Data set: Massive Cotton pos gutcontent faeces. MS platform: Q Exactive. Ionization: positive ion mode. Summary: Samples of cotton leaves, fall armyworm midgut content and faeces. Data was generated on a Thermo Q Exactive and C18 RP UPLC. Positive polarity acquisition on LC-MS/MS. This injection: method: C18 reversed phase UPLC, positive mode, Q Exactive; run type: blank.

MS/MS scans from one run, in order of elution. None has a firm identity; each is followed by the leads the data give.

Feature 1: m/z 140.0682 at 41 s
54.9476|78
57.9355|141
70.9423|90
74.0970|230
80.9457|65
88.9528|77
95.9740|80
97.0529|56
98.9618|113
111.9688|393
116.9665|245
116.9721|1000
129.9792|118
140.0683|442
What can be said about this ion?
Likely inorganic or metal-containing ion. Estimated probability 0.80.

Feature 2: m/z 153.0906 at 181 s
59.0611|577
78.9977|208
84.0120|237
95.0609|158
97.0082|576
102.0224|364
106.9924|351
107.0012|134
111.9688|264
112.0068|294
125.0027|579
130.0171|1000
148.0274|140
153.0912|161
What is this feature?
Best ion formula, uncertain: C9H13O2+. Some main peaks are unassigned, so the spectrum may be mixed.

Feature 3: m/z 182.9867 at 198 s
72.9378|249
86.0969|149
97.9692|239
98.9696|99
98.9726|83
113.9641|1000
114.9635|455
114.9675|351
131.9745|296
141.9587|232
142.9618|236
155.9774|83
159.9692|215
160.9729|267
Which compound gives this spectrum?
Likely inorganic or metal-containing ion. Estimated probability 0.80.

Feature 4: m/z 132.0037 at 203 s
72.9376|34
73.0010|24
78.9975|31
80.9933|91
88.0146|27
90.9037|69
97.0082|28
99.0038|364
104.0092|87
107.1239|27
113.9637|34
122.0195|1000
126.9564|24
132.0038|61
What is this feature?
Likely magnesium adduct ion: MgC4H5O2Na+. Estimated probability 0.51.

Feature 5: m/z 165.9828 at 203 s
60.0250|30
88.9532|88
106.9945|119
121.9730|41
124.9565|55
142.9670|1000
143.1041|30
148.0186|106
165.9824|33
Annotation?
Likely inorganic or metal-containing ion. Estimated probability 0.80.

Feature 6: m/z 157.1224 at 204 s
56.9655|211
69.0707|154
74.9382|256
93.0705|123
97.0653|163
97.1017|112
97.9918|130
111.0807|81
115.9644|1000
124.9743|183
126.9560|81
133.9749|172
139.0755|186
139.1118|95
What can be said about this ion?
Composition C9H17O2+; not identified further. Some main peaks are unassigned, so the spectrum may be mixed.

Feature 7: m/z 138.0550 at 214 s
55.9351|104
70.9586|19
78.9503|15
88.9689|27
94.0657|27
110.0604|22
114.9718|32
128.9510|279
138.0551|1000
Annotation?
Best ion formula, uncertain: C7H8NO2+. This spectrum alone may not be enough to confirm it.

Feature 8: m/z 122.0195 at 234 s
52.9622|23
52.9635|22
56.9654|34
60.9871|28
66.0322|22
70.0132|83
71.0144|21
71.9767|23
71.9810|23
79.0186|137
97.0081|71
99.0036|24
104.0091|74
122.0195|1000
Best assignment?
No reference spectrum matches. No formula scored well. Neutral losses: H2O to 104.0091.
